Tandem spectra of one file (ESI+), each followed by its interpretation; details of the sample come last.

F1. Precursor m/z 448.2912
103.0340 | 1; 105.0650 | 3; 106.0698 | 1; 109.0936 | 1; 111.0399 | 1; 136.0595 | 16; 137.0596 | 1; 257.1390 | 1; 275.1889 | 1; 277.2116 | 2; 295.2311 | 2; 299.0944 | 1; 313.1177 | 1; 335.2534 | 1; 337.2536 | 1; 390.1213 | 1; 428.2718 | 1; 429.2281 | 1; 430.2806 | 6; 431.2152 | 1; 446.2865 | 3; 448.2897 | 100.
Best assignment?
Losses from the precursor: H2O to 430.2806. Low-mass fragments fit 105.0650 C3H9N2O2+. Ranked ion formulas (unconfirmed): C23H38N5O4+ 0.12. RT = 837 s

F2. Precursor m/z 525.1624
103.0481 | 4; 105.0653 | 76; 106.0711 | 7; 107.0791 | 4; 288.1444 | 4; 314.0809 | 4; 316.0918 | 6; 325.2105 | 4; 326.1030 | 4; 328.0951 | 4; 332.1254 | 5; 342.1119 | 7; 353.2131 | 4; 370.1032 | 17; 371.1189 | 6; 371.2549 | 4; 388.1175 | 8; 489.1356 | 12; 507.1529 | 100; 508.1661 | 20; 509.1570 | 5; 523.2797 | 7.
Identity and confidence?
Losses from the precursor: H2O to 507.1529. Low-mass fragments fit 105.0653 C3H9N2O2+. RT = 845 s

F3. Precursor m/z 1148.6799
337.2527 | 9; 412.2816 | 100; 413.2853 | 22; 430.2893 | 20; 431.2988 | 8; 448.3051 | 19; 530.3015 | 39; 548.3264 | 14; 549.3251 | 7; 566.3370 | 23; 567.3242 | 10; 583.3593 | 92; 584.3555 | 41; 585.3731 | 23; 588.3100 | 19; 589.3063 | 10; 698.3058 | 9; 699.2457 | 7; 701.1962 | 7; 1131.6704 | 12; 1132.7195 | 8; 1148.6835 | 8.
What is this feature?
The ion is C60H98N3O18+. Another ion of the same compound would help confirm this. Some main peaks are unassigned, so the spectrum may be mixed. RT = 946 s

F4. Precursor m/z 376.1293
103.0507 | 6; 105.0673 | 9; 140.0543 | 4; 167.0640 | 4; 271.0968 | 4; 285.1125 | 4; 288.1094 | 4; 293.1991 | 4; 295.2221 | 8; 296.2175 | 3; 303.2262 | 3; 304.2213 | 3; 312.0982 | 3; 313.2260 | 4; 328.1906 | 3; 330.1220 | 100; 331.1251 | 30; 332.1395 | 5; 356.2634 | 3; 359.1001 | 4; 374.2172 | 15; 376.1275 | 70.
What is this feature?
Ion formula probably C21H18N3O4+. RT = 958 s.
Annotated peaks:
  376.1275 = C21H18N3O4+ (precursor)
  332.1395 = C20H18N3O2+ (CO2 lost)
  330.1220 = C20H16N3O2+ (CH2O2 lost)
  103.0507 = C3H7N2O2+

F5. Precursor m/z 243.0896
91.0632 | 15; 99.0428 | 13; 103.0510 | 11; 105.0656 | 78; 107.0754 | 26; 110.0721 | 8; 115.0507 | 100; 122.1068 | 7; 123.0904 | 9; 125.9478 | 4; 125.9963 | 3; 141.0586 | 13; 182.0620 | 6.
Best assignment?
Low-mass fragments fit 105.0656 C3H9N2O2+. Ranked ion formulas (unconfirmed): C11H16ClN2O2+ 0.40. RT = 836 s

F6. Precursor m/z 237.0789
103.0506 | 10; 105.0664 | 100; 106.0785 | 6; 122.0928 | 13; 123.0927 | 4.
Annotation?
Ranked ion formulas (unconfirmed): C11H14N2O2P+ 0.14. RT = 856 s

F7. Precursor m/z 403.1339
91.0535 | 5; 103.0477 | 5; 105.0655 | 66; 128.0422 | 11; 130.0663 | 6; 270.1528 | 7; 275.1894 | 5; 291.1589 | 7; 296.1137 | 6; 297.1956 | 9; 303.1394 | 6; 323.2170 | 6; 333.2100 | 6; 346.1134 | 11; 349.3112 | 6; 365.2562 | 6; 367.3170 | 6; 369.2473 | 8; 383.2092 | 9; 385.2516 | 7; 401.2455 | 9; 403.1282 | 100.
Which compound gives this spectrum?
Low-mass fragments fit 130.0663 C9H8N+, 105.0655 C3H9N2O2+. RT = 874 s

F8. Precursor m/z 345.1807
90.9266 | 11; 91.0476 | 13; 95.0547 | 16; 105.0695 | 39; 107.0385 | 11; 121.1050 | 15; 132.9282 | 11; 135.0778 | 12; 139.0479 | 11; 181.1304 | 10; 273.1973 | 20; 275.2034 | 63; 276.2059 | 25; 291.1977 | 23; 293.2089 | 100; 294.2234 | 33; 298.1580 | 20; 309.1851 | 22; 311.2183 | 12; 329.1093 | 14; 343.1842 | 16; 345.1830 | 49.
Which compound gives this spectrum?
Low-mass fragments fit 105.0695 C8H9+. RT = 915 s

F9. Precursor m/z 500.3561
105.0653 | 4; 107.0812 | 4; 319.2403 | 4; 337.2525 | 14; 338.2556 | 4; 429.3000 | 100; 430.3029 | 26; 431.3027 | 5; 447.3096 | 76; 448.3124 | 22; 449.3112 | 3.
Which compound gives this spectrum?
Likely formula C27H46O7 ([M+NH4]+, ion C27H50NO7+). RT = 919 s.
Annotated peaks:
  447.3096 = C27H43O5+ (2 H2O + NH3 lost)
  429.3000 = C27H41O4+ (H9NO3 lost)
  337.2525 = C24H33O+ (C3H17NO6 lost)
Possible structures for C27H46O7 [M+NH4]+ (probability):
  CC(CCC(=O)OCC(O)CO)C1CCC2C3C(O)CC4CC(O)CCC4(C)C3CC(O)C12C (in silico): 0.09
  CC(CCC(=O)OC(CO)CO)C1CCC2C3C(O)CC4CC(O)CCC4(C)C3CC(O)C12C (in silico): 0.04
  CC(CCC(=O)OCC(O)CO)C1CCC2C3C(O)C(O)C4CC(O)CCC4(C)C3CCC12C (in silico): 0.03
  something else: 0.84

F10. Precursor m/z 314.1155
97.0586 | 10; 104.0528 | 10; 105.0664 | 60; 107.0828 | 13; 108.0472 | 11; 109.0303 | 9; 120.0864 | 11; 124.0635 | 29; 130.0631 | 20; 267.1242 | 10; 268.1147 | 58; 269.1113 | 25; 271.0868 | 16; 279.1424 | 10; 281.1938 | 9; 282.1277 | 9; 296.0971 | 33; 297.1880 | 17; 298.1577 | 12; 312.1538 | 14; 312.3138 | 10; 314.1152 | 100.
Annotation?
Unassigned. RT = 834 s

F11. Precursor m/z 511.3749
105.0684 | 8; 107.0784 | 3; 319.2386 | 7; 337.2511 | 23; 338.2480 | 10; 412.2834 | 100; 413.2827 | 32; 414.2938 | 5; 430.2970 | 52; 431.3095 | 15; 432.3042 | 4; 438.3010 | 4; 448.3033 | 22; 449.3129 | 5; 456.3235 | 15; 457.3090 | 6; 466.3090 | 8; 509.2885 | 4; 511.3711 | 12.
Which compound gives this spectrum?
Ion formula probably C28H51N2O6+. RT = 862 s.
Annotated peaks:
  511.3711 = C28H51N2O6+ (precursor)
  448.3033 = C26H42NO5+ (C2H9NO lost)
  431.3095 = C22H43N2O6+ (C6H8 lost)
  430.2970 = C26H40NO4+ (C2H11NO2 lost)
  413.2827 = C25H37N2O3+ (C3H14O3 lost)
  412.2834 = C26H38NO3+ (C2H13NO3 lost)
  337.2511 = C19H33N2O3+ (C9H18O3 lost)
  319.2386 = C19H31N2O2+ (C9H20O4 lost)
Possible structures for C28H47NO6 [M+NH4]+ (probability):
  CCOC(=O)CNC(=O)CCC(C)C1CCC2C3C(O)CC4CC(O)CCC4(C)C3CC(O)C12C: 0.29
  CC(C)NC(=O)OC1CC2CC(O)CCC2(C)C2CC(O)C3(C)C(C(C)CCC(=O)O)CCC3C12: 0.03
  CC(C)NC(=O)OC1CCC2(C)C(C1)CC(O)C1C2CC(O)C2(C)C(C(C)CCC(=O)O)CCC12: 0.03
  something else: 0.65

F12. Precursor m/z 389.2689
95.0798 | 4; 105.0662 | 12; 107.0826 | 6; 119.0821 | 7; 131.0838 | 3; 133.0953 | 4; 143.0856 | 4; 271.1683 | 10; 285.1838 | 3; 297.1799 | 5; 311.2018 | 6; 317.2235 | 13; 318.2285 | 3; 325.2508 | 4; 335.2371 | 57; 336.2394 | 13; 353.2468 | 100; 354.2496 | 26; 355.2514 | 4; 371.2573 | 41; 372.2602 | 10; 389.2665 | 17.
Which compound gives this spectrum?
Likely formula C24H36O4 ([M+H]+, ion C24H37O4+). Likely class: Steroids and steroid derivatives. RT = 900 s.
Annotated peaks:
  389.2665 = C24H37O4+ (precursor)
  371.2573 = C24H35O3+ (H2O lost)
  353.2468 = C24H33O2+ (2 H2O lost)
  335.2371 = C24H31O+ (3 H2O lost)
  311.2018 = C21H27O2+ (C3H10O2 lost)
  271.1683 = C18H23O2+ (C6H14O2 lost)

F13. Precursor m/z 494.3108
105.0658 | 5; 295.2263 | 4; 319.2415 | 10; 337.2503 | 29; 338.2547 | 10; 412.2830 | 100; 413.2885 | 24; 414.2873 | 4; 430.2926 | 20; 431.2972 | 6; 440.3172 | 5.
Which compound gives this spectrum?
Losses from the precursor: CH2O2 + H2O to 430.2926. Low-mass fragments fit 105.0658 C3H9N2O2+. RT = 875 s

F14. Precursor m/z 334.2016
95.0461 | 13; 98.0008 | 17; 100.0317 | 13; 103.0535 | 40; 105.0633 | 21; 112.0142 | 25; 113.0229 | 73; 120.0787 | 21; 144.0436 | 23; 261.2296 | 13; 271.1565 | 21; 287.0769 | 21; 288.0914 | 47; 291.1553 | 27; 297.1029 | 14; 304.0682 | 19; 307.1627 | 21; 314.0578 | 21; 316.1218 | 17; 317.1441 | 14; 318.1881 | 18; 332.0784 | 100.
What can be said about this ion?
Ion formula probably C19H28NO4+. Some main peaks are unassigned, so the spectrum may be mixed. RT = 893 s

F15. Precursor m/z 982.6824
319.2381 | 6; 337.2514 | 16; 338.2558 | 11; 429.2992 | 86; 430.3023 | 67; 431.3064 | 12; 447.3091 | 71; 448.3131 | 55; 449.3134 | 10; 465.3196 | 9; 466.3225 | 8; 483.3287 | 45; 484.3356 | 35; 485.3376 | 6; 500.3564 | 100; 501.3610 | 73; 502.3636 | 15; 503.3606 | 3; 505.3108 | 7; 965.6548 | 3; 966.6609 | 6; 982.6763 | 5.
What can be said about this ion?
Likely formula C27H46O7 ([2M+NH4]+, ion C54H96NO14+). Another ion of the same compound would help confirm this. RT = 920 s.
Annotated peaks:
  982.6763 = C54H96NO14+ (precursor)
  505.3108 = C36H41O2+
  484.3356 = C34H44O2+•
  483.3287 = C34H43O2+
  465.3196 = C27H45O6+
  449.3134 = C23H45O8+
  448.3131 = C34H40+•
  447.3091 = C27H43O5+
  429.2992 = C27H41O4+
  338.2558 = C16H36NO6+
  337.2514 = C24H33O+

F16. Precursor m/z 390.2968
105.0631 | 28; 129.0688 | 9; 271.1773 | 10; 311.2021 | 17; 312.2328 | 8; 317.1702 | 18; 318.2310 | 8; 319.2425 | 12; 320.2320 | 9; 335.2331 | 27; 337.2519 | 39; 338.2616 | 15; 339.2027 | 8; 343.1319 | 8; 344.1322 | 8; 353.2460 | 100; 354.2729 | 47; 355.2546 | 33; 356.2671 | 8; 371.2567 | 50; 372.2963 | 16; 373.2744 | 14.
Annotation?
Ion formula probably C19H40N3O5+. Some main peaks are unassigned, so the spectrum may be mixed. RT = 871 s

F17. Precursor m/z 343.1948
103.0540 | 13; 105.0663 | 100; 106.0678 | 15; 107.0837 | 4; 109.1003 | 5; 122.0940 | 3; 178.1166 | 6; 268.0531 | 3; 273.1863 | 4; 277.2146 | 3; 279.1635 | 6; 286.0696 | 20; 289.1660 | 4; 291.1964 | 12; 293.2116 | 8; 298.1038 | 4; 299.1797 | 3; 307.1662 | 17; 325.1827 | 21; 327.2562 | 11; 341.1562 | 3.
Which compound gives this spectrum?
Losses from the precursor: H2O to 325.1827. Low-mass fragments fit 103.0540 C8H7+. RT = 931 s

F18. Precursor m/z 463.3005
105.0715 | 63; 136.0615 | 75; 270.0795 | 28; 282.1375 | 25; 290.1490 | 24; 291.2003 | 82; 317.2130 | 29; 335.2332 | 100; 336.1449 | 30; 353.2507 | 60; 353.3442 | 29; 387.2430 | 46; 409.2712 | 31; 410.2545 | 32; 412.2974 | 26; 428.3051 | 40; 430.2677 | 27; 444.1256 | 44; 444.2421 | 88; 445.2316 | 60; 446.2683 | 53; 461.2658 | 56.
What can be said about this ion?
Losses from the precursor: 3 H2O to 409.2712. RT = 841 s

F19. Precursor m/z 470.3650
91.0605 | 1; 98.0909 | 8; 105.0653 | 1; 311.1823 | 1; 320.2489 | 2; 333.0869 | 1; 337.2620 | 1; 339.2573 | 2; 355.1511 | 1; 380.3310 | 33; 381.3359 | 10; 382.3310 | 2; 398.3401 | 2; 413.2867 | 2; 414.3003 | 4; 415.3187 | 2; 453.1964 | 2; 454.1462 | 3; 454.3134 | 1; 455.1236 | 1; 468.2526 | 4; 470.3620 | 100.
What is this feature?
Ranked ion formulas (unconfirmed): C30H48NO3+ 0.28. RT = 879 s

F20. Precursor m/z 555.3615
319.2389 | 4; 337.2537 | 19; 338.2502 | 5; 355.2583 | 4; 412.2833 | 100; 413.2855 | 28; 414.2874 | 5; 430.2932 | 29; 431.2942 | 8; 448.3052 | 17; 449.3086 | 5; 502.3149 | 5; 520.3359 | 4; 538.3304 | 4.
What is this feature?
Ranked ion formulas (unconfirmed): C33H51N2O3S+ 0.16. RT = 933 s

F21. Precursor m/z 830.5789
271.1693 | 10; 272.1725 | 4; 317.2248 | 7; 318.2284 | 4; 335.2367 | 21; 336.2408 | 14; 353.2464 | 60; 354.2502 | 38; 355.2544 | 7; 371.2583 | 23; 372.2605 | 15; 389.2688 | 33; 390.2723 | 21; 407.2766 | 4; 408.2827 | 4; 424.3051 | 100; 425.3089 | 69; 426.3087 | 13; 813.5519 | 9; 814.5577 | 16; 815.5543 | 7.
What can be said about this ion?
Ion formula probably C48H80NO10+. Another ion of the same compound would help confirm this. RT = 900 s.
Annotated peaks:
  814.5577 = C48H78O10+•
  813.5519 = C48H77O10+ (NH3 lost)
  426.3087 = C20H44NO8+
  424.3051 = C24H42NO5+
  407.2766 = C31H35+
  389.2688 = C24H37O4+
  371.2583 = C24H35O3+
  354.2502 = C16H36NO7+
  353.2464 = C24H33O2+
  336.2408 = C16H34NO6+
  335.2367 = C24H31O+
  318.2284 = C16H32NO5+
  317.2248 = C24H29+
  271.1693 = C18H23O2+

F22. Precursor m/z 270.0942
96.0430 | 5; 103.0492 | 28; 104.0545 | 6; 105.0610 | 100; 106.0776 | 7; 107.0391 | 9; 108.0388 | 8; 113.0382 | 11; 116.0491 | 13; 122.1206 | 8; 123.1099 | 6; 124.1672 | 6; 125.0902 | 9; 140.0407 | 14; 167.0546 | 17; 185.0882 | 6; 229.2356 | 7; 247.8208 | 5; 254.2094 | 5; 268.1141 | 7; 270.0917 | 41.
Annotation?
Low-mass fragments fit 116.0491 C8H6N+, 113.0382 C9H5+, 103.0492 C3H7N2O2+. Ranked ion formulas (unconfirmed): C16H16NOS+ 0.20. RT = 835 s

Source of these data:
Sample origin: Niallia circulans
Mass spectrometer: micrOTOF-Q II
Preparation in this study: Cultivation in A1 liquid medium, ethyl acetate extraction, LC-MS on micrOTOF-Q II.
Sample: material: culture extract; extract: ethyl acetate; medium: A1 liquid medium
Data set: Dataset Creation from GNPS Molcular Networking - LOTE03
Tags: Marine, Bacteria
